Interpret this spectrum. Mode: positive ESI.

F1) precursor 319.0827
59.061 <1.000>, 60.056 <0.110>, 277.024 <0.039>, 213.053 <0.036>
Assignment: Formula candidates: C17H11N4O3+, score 0.34. By mass alone: 59.061 C2H7N2+. It comes off at 101 s.

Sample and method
Sample origin: Homo sapiens
MS platform: Q-Exactive
Study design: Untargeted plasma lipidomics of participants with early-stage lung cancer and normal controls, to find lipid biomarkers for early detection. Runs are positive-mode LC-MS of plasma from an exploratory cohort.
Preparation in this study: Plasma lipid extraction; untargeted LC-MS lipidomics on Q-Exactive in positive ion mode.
Method: positive mode LC-MS, Q-Exactive
Clinical group: early-stage lung cancer
Material: plasma
Title: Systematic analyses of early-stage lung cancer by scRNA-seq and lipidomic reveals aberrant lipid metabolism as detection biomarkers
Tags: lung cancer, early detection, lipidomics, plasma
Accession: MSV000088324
